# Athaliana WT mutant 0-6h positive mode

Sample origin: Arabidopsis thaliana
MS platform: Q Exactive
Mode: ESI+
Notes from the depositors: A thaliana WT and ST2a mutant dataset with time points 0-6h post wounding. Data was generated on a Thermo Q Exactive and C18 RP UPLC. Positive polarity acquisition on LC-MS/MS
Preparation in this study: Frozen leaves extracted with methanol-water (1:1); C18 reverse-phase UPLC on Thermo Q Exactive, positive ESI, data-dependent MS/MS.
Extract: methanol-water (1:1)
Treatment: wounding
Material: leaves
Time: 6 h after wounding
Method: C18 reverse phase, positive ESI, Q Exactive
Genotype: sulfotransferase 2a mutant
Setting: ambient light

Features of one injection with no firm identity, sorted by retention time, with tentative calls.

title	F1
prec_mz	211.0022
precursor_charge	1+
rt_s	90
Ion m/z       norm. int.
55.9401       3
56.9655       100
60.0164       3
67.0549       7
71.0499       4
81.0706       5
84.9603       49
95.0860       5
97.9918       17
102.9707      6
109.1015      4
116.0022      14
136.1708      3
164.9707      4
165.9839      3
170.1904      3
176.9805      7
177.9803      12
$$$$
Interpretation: Probably not a sample metabolite as such: calcium adduct ion, CaC6H7N2O4+.

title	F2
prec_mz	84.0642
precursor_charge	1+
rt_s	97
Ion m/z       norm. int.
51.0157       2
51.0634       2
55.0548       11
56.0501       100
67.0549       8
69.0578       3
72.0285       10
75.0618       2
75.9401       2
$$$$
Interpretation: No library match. No formula scored well.

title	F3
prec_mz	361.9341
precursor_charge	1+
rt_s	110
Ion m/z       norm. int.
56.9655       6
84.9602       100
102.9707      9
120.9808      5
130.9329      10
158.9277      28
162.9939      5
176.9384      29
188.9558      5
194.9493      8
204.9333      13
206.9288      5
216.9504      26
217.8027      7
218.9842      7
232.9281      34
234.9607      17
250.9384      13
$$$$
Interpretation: Reads as inorganic or metal-containing ion.

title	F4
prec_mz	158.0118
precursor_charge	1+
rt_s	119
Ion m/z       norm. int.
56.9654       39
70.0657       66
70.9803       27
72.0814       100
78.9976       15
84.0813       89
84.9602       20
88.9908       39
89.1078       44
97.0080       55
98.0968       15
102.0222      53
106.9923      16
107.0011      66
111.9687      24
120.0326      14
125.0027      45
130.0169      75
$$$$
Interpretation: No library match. No formula scored well. Neutral losses: CO to 130.0169.

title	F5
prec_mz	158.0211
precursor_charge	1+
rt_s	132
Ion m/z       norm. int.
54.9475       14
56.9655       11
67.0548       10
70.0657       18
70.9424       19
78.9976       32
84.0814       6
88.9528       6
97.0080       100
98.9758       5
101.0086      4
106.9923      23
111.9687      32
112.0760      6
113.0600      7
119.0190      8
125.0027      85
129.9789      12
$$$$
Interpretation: Ion formula probably C4H9KNO3+. This ion alone may not settle the call. Some main peaks are unassigned, so the spectrum may be mixed.

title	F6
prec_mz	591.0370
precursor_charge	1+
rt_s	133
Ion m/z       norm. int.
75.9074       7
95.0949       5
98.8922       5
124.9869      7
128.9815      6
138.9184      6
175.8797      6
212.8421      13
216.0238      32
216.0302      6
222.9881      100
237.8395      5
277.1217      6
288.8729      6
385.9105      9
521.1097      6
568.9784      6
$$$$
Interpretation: Reads as inorganic or metal-containing ion.

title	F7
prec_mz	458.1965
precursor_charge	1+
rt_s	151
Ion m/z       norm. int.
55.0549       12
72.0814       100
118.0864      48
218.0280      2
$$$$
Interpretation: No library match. Candidate ion formulas, none certain: C28H28NO5+, score 0.36; C25H32NO5S+, score 0.08. Low-mass fragments fit 118.0864 C5H12NO2+, 72.0814 C4H10N+, 55.0549 C4H7+.

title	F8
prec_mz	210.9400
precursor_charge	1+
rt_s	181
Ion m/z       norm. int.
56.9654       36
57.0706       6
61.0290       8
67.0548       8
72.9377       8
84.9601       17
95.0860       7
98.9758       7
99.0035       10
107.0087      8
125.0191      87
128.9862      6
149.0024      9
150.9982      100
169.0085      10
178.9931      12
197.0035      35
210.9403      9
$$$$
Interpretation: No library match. No formula scored well.

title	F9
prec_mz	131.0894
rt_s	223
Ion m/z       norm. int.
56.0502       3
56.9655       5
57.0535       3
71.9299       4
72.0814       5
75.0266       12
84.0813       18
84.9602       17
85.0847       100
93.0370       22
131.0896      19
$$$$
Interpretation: Ion formula probably C6H12NO2+. What was isolated is the M+1 isotope of that ion.

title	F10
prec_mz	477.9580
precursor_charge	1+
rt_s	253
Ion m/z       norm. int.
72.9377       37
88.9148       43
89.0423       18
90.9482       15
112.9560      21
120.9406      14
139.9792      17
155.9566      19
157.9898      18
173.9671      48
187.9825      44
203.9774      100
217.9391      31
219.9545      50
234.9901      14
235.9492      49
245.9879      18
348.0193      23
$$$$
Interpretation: Reads as inorganic or metal-containing ion.

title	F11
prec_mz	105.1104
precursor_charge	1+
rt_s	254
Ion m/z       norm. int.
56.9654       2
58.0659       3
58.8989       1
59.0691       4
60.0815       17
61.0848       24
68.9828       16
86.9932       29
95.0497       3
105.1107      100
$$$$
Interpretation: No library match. No formula scored well. Neutral losses: C2H6O to 59.0691.

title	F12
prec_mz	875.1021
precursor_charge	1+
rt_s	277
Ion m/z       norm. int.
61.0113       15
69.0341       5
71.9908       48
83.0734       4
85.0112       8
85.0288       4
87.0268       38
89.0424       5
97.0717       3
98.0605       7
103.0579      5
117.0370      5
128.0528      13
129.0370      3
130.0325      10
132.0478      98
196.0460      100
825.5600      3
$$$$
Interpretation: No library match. No formula scored well. Low-mass fragments fit 98.0605 C5H8NO+, 69.0341 C4H5O+.

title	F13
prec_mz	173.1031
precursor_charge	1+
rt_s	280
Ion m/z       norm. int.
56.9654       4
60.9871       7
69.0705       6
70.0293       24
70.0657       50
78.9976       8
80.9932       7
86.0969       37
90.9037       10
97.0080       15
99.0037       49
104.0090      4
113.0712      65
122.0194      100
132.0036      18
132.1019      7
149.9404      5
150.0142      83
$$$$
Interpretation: Ion C6H13N4O2+, likely [M+H]+ of C6H12N4O2; structure open. Some main peaks are unassigned, so the spectrum may be mixed.

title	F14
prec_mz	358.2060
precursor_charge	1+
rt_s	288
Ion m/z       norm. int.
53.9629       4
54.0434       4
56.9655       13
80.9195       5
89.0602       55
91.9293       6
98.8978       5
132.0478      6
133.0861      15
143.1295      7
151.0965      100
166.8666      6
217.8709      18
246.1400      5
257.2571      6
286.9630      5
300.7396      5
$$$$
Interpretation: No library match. Candidate ion formulas, none certain: C14H32NO9+, score 0.13. Low-mass fragments fit 143.1295 C6H15N4+, 89.0602 C4H9O2+.

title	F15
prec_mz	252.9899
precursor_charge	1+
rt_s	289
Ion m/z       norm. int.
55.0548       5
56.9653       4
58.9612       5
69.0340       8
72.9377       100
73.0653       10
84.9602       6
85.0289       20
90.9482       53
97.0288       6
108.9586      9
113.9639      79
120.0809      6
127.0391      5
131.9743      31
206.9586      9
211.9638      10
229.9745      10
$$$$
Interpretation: Reads as inorganic or metal-containing ion.

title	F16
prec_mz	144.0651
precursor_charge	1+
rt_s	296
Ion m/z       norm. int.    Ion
50.9557       3
55.0185       20            C3H3O+ loss of C3H7NO2
55.0549       3
56.9655       11
60.0563       3
69.9753       3
70.0657       18            C4H8N+ loss of C2H2O3
80.0501       12            C5H6N+ loss of CH2O2 + H2O
81.0704       3
84.0450       3
84.9602       82
97.0080       3
98.0605       100           C5H8NO+ loss of CH2O2
98.0970       3
102.0667      5
102.9707      13
120.9810      5
144.0656      22            precursor
$$$$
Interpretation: Composition C6H10NO3+; not identified further. Class: Carboxylic acids and derivatives.
Structure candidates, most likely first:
- Aminoadipate, NC(CCCC(=O)O)C(=O)O as [M+H-H2O]+ (30%)
- O=C1CCCC(C(=O)O)N1 as [M+H]+ (10%)
- other (60%)

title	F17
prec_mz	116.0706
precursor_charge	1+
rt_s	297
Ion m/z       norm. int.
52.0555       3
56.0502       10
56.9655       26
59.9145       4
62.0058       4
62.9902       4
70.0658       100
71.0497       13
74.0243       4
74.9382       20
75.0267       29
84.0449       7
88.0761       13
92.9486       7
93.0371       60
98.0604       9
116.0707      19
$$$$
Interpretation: Ion C5H10NO2+, likely [M+H]+ of C5H9NO2; structure open.

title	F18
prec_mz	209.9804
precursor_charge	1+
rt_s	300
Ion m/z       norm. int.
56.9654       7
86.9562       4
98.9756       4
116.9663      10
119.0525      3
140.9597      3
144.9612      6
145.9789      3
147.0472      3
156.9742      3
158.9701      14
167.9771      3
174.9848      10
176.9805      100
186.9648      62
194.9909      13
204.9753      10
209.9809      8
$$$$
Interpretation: Reads as inorganic or metal-containing ion.

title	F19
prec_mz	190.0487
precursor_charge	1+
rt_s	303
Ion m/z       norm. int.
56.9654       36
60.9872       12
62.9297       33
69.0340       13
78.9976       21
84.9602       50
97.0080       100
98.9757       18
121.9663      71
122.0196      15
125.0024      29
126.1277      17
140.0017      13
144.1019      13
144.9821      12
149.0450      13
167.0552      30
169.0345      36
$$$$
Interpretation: Ion formula probably C10H8NO3+. This spectrum alone may not be enough to confirm it. Some main peaks are unassigned, so the spectrum may be mixed.

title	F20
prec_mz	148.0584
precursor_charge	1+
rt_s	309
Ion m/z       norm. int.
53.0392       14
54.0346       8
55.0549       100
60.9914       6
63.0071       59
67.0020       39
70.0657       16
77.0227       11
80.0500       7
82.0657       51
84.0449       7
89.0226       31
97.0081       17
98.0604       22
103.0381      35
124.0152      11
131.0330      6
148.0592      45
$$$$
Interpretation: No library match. No formula scored well. Neutral losses: CH3NO to 103.0381.

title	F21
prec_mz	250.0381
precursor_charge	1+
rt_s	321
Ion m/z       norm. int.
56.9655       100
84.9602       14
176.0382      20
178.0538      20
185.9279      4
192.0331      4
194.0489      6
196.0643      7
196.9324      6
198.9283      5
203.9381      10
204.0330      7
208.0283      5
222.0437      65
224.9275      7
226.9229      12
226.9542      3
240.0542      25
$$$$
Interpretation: Probably not a sample metabolite as such: calcium adduct ion, CaC10H12NO4+.

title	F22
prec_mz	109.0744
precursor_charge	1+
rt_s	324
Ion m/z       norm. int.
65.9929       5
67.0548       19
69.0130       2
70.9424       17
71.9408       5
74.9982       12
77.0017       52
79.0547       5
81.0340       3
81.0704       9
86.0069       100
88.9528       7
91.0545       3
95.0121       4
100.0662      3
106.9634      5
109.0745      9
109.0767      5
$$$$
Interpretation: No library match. No formula scored well.

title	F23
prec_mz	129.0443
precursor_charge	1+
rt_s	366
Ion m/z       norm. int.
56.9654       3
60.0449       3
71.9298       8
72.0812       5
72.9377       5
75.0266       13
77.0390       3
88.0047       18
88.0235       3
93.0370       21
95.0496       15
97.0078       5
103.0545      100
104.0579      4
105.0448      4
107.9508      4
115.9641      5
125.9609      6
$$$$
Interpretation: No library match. No formula scored well.

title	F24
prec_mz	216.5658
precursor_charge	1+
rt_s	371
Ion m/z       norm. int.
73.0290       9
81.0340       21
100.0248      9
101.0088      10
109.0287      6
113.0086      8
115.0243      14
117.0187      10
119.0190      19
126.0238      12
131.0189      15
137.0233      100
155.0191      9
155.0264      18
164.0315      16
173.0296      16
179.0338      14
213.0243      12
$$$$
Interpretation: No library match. No formula scored well.

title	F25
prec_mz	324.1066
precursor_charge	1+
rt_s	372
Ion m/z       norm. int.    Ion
55.0549       5             C4H7+
61.0113       4
82.0657       9             C5H8N+
87.0268       15
103.0579      3
115.0543      3
118.0652      13            C8H8N+
133.0525      3
134.0600      5             C8H8NO+
146.0599      100           C9H8NO+
162.0404      39            C5H8NO5+
174.0551      3
212.0704      5             C13H10NO2+
214.0860      5             C13H12NO2+
230.0809      17            C13H12NO3+ loss of C2H6O4
242.0808      10            C14H12NO3+ loss of CH6O4
260.0914      5             C14H14NO4+ loss of CH2O2 + H2O
324.1072      3             precursor
$$$$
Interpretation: Ion formula probably C15H18NO7+.
